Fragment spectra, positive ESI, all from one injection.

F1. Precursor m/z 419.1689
strong (>30%): 330.109 [C18H18O6+•] 315.085 [C17H15O6+] 217.086 [C13H13O3+] 205.086 [C12H13O3+] 167.070 [C9H11O3+]
medium (5-30%): 401.159 [C22H25O7+ loss of H2O] 383.148 [C22H23O6+ loss of 2 H2O] 369.132 [C21H21O6+ loss of CH6O2] 351.122 [C21H19O5+ loss of CH8O3] 343.117 [C19H19O6+ loss of C3H8O2] 331.113 323.127 [C20H19O4+ loss of C2H8O4] 316.089 291.100 [C19H15O3+] 247.096 [C14H15O4+] 231.101 [C14H15O3+] 219.101 [C13H15O3+] 218.090 206.089 203.070 [C12H11O3+] 190.062 187.075 [C12H11O2+] 183.065 [C9H11O4+] 173.060 [C11H9O2+] 168.074 159.080 [C11H11O+] 145.065 [C10H9O+] 107.049 [C7H7O+]
Assignment: [M+H]+ of C22H26O8; best candidate, uncertain: syringaresinol, COc1cc(C2OCC3C(c4cc(OC)c(O)c(OC)c4)OCC23)cc(OC)c1O. RT = 2.6 min.
Chance of each structure for C22H26O8 [M+H]+: syringaresinol, COc1cc(C2OCC3C(c4cc(OC)c(O)c(OC)c4)OCC23)cc(OC)c1O: 66%; none of these: 34%

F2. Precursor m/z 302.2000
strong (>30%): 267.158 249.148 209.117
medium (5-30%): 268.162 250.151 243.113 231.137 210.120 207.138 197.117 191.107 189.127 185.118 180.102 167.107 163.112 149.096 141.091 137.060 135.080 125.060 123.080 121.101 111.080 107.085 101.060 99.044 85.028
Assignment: By mass alone: 121.101 C9H13+, 107.085 C8H11+, 85.028 C4H5O2+. RT = 2.6 min

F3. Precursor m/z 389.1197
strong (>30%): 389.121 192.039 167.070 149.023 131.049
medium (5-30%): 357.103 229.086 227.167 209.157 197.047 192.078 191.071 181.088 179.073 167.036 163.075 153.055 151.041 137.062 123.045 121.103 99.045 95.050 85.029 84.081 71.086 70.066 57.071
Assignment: By mass alone: 95.050 C6H7O+, 85.029 C4H5O2+, 84.081 C5H10N+, 71.086 C5H11+, 70.066 C4H8N+, 57.071 C4H9+. RT = 2.3 min

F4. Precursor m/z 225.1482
strong (>30%): 207.138 [C13H19O2+ loss of H2O] 177.055 167.070 [C9H11O3+ loss of C4H10] 99.044 [C5H7O2+]
medium (5-30%): 225.147 [precursor] 209.081 208.142 194.117 189.128 [C13H17O+ loss of 2 H2O] 181.049 165.127 [C11H17O+ loss of C2H4O2] 163.112 [C11H15O+ loss of C2H6O2] 162.007 149.096 [C10H13O+ loss of C3H8O2] 149.062 137.096 [C9H13O+ loss of C4H8O2] 137.060 [C8H9O2+ loss of C5H12O] 123.080 [C8H11O+] 121.101 [C9H13+] 121.065 [C8H9O+] 119.086 [C9H11+] 109.101 [C8H13+] 109.065 [C7H9O+] 107.086 [C8H11+] 95.085 [C7H11+] 93.070 [C7H9+] 81.071 [C6H9+] 71.049 [C4H7O+]
Assignment: Ion C13H21O3+, likely [M+H]+ of C13H20O3; structure open. RT = 2.7 min

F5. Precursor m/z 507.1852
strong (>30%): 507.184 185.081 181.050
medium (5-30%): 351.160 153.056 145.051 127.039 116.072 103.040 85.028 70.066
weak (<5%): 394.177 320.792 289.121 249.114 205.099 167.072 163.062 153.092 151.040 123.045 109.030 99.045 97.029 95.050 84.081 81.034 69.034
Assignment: By mass alone: 103.040 C4H7O3+, 97.029 C5H5O2+, 85.028 C4H5O2+, 84.081 C5H10N+, 70.066 C4H8N+. RT = 2.2 min

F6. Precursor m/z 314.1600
strong (>30%): 219.101 [C13H15O3+ loss of C2H9NO3] 126.091 [C7H12NO+]
medium (5-30%): 314.159 [precursor] 297.137 296.148 [C15H22NO5+ loss of H2O] 283.095 279.142 278.138 [C15H20NO4+ loss of 2 H2O] 261.148 250.144 [C14H20NO3+ loss of CH2O2 + H2O] 237.115 236.128 [C13H18NO3+ loss of C2H6O3] 211.075 [C14H11O2+] 201.091 [C13H13O2+] 196.134 [C11H18NO2+] 191.107 [C12H15O2+] 173.096 [C12H13O+] 159.081 [C11H11O+] 151.041 127.095 125.061 123.080 [C8H11O+] 107.050 99.044 [C5H7O2+] 95.085 [C7H11+] 83.086 [C6H11+] 71.049 [C4H7O+] 55.055 [C4H7+]
Assignment: Ion C15H24NO6+, likely [M+H]+ of C15H23NO6; structure open. RT = 2.7 min

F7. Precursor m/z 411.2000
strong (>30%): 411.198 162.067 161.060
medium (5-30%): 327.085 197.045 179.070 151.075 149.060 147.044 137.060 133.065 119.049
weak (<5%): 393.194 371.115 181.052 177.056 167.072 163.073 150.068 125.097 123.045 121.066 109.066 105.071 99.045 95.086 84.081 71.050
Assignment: By mass alone: 123.045 C7H7O2+, 109.066 C7H9O+, 105.071 C8H9+, 99.045 C5H7O2+, 84.081 C5H10N+. RT = 2.4 min

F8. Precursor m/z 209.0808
strong (>30%): 177.054 [C10H9O3+ loss of CH4O] 167.070 [C9H11O3+ loss of C2H2O] 149.060 [C9H9O2+ loss of C2H4O2] 137.096 [C9H13O+ loss of C2O3] 135.117 133.101 121.065 [C8H9O+ loss of C3H4O3] 109.101 [C8H13+ loss of C3O4] 95.085 [C7H11+] 57.034 [C3H5O+]
medium (5-30%): 209.081 [precursor] 193.159 181.086 [C10H13O3+ loss of CO] 175.148 151.148 151.112 149.132 125.060 [C7H9O2+ loss of C4H4O2] 123.080 [C8H11O+ loss of C3H2O3] 121.101 [C9H13+ loss of C2O4] 119.086 [C9H11+ loss of C2H2O4] 109.065 [C7H9O+] 107.085 [C8H11+] 106.041 [C7H6O+•] 93.070 [C7H9+] 93.033 [C6H5O+] 81.070 [C6H9+] 55.018 [C3H3O+]
Assignment: [M+H]+ of C11H12O4; best candidate, uncertain: Sinapaldehyde, COc1cc(C=CC=O)cc(OC)c1O. RT = 2.6 min.
Chance of each structure for C11H12O4 [M+H]+: Sinapaldehyde, COc1cc(C=CC=O)cc(OC)c1O: 51%; none of these: 49%

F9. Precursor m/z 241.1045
strong (>30%): 241.105 [precursor] 207.102 59.050 [C3H7O+]
medium (5-30%): 225.116 189.091 183.102 [C10H15O3+ loss of H3NaO2] 181.050 179.109 165.093 161.096 155.070 [C8H11O3+ loss of C2H7NaO2] 147.082 143.107 [C8H15O2+ loss of C2H3NaO3] 140.047 137.096 [C9H13O+] 125.096 [C8H13O+] 123.080 [C8H11O+] 119.086 [C9H11+] 109.066 107.086 [C8H11+] 99.044 [C5H7O2+] 97.102 97.065 [C6H9O+] 95.085 [C7H11+] 95.049 [C6H7O+] 85.066 [C5H9O+] 81.070 [C6H9+] 71.049 [C4H7O+]
Assignment: Best ion formula, uncertain: C10H18NaO5+. RT = 2.4 min

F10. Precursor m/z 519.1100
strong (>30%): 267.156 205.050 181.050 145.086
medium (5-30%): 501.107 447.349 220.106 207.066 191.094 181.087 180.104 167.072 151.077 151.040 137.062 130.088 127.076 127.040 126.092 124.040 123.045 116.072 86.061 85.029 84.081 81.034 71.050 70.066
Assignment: By mass alone: 127.076 C7H11O2+, 126.092 C7H12NO+, 124.040 C6H6NO2+, 123.045 C7H7O2+, 86.061 C4H8NO+, 85.029 C4H5O2+, 84.081 C5H10N+, 81.034 C5H5O+, 71.050 C4H7O+, 70.066 C4H8N+. RT = 2.5 min

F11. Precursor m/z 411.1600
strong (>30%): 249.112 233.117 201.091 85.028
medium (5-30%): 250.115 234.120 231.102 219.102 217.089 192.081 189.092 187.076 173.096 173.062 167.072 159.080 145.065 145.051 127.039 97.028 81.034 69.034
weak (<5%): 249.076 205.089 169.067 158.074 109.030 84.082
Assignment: Tentative formulas, best first: C15H27N2O11+ (score 0.23, explains 97%). By mass alone: 85.028 C4H5O2+, 81.034 C5H5O+, 69.034 C4H5O+. RT = 2.2 min

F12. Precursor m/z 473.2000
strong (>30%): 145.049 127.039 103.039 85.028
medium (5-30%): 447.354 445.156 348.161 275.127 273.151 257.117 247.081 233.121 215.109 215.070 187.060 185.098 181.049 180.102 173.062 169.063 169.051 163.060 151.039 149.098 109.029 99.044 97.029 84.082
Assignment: By mass alone: 103.039 C4H7O3+, 97.029 C5H5O2+, 85.028 C4H5O2+, 84.082 C5H10N+. RT = 2.5 min

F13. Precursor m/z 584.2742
strong (>30%): 249.111 [C14H17O4+] 151.039 [C8H7O3+]
medium (5-30%): 295.085 251.131 250.115 233.117 [C14H17O3+] 181.049 [C9H9O4+] 169.050 [C8H9O4+] 167.072 152.044 137.060 [C8H9O2+] 85.028 [C4H5O2+]
weak (<5%): 447.353 267.159 219.103 201.094 187.078 159.081 139.041 125.061 121.029 116.071 111.045 109.029 97.029 84.081 81.034 [C5H5O+] 71.050 [C4H7O+]
Assignment: Best ion formula, uncertain: C28H42NO12+. RT = 2.4 min

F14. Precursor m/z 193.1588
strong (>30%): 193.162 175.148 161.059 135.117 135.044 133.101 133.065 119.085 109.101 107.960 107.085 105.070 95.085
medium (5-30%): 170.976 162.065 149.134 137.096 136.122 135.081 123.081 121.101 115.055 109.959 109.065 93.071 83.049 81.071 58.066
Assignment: Losses from the precursor: H2O to 175.148, C4H8 to 137.096. By mass alone: 137.096 C9H13O+, 135.117 C10H15+, 133.101 C10H13+, 121.101 C9H13+, 119.085 C9H11+, 109.101 C8H13+, 107.085 C8H11+, 105.070 C8H9+, 95.085 C7H11+, 93.071 C7H9+, 81.071 C6H9+. RT = 2.7 min

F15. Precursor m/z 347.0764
strong (>30%): 347.076 [precursor] 332.052 [C16H12O8+•] 317.028 [C15H9O8+ loss of C2H6] 209.117
medium (5-30%): 333.055 318.032 314.041 [C16H10O7+•] 313.199 295.189 293.174 277.183 191.109 181.086 175.075 [C11H11O2+] 167.070 [C9H11O3+] 163.075 [C10H11O2+] 155.107 149.060 [C9H9O2+] 138.065 137.060 [C8H9O2+] 127.112 125.060 [C7H9O2+] 123.082 109.065 [C7H9O+] 99.044 [C5H7O2+] 95.086 84.044 71.049 [C4H7O+]
Assignment: Ion C17H15O8+, likely [M+H]+ of C17H14O8; structure open. RT = 2.5 min

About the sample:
Source: Homo sapiens
Instrument: Q Exactive
Preparation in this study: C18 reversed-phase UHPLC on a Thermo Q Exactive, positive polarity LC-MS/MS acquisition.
Material: feces
Method: C18 RP-UHPLC, positive mode, Q Exactive
Project: ONR HumanStudy
Repository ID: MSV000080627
